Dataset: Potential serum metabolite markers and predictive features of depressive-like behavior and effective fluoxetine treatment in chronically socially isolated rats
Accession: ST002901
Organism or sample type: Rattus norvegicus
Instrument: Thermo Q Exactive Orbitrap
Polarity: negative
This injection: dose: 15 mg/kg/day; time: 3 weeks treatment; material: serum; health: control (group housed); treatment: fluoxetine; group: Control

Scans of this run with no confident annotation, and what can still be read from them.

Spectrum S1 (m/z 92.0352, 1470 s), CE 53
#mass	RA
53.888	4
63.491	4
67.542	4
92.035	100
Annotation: Ion formula C2H6NO3-; adduct and structure open. This scan alone may not settle the call.

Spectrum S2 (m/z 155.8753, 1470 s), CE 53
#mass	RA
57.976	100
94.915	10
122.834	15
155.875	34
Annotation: Reads as inorganic or metal-containing ion. This scan alone may not settle the call.

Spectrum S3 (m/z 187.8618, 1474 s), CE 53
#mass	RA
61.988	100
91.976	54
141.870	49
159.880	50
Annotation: Reads as inorganic or metal-containing ion.

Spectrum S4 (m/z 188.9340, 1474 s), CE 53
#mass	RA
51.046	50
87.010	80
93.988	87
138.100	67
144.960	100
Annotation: Reads as inorganic or metal-containing ion. This scan alone may not settle the call. The spectrum may be mixed.

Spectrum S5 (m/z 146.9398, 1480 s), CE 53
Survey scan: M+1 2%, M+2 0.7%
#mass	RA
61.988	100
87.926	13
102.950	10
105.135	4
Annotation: Reads as inorganic or metal-containing ion. This scan alone may not settle the call.

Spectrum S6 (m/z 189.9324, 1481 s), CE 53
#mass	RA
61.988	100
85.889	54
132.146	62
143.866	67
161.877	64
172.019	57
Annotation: Reads as inorganic or metal-containing ion. The spectrum may be mixed.

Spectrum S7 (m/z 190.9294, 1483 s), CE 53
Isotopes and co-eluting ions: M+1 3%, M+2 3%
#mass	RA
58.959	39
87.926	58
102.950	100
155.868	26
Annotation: Reads as inorganic or metal-containing ion.

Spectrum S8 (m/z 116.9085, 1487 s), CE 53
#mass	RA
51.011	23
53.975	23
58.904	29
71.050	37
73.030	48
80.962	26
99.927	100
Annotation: Unassigned. The spectrum may be mixed.

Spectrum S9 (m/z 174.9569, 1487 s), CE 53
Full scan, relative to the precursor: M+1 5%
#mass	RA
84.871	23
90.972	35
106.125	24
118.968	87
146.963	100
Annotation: Reads as inorganic or metal-containing ion. This scan alone may not settle the call.

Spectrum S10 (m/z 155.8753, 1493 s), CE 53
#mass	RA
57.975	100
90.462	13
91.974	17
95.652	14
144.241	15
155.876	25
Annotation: Reads as inorganic or metal-containing ion. This scan alone may not settle the call.

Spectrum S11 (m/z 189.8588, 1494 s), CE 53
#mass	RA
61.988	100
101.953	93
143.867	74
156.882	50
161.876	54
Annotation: Reads as inorganic or metal-containing ion.

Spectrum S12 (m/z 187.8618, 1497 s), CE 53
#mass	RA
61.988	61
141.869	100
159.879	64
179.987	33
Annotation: Reads as inorganic or metal-containing ion. This scan alone may not settle the call.

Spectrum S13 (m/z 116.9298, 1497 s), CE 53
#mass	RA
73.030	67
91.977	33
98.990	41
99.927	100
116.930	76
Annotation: Reads as inorganic or metal-containing ion. This scan alone may not settle the call. The spectrum may be mixed.

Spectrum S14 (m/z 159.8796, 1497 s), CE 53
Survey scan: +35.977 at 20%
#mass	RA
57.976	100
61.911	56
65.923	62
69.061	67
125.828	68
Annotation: Reads as inorganic or metal-containing ion.

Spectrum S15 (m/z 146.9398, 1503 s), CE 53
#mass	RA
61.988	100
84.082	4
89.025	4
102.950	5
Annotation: Reads as inorganic or metal-containing ion. This scan alone may not settle the call. The spectrum may be mixed.

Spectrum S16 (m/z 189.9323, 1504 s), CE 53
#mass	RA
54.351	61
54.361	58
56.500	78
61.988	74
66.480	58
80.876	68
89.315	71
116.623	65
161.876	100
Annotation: Reads as inorganic or metal-containing ion. This scan alone may not settle the call. The spectrum may be mixed.

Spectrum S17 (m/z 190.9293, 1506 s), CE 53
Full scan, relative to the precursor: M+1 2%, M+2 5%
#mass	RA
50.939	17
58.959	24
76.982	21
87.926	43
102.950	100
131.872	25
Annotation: Reads as inorganic or metal-containing ion. This scan alone may not settle the call.

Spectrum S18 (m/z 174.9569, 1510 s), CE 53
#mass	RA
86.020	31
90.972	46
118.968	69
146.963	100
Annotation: Reads as inorganic or metal-containing ion. This scan alone may not settle the call.

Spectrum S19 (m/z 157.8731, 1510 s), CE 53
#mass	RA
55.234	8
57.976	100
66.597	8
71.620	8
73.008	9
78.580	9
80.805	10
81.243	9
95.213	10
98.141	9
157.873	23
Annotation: Reads as inorganic or metal-containing ion. This scan alone may not settle the call.

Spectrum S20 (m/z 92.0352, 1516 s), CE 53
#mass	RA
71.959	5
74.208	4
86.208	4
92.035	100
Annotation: Tentative composition C2H6NO3-. This scan alone may not settle the call.

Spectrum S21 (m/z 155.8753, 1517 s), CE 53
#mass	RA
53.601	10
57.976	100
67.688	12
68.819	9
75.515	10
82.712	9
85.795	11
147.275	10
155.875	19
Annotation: Reads as inorganic or metal-containing ion. This scan alone may not settle the call.

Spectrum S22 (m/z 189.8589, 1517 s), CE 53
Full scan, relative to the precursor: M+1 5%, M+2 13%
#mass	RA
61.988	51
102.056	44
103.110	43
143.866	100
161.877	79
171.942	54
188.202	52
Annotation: Reads as inorganic or metal-containing ion. This scan alone may not settle the call.

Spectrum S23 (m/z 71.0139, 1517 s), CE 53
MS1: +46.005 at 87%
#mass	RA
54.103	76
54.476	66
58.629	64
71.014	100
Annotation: Tentative composition C3H3O2-. This ion alone may not settle the call. Some main peaks are unassigned, so the spectrum may be mixed.

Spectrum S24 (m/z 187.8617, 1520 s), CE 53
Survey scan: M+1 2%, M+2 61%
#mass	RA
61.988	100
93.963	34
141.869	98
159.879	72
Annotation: Reads as inorganic or metal-containing ion. This scan alone may not settle the call.

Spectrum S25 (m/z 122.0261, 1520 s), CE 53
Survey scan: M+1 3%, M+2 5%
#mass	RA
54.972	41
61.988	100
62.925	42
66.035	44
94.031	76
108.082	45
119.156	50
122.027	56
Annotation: Reads as inorganic or metal-containing ion. This scan alone may not settle the call.

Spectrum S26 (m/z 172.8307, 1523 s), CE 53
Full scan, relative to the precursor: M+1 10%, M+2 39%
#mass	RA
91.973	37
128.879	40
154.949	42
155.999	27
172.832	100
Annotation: Reads as inorganic or metal-containing ion.

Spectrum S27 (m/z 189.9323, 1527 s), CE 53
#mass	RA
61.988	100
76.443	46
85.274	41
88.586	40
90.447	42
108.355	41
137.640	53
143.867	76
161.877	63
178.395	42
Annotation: Reads as inorganic or metal-containing ion. The spectrum may be mixed.

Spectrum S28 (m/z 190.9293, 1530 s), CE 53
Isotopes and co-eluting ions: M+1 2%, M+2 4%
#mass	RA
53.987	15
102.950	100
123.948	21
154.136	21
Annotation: Reads as inorganic or metal-containing ion.

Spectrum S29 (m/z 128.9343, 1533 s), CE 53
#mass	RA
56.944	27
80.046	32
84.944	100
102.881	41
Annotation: Reads as inorganic or metal-containing ion. The spectrum may be mixed.
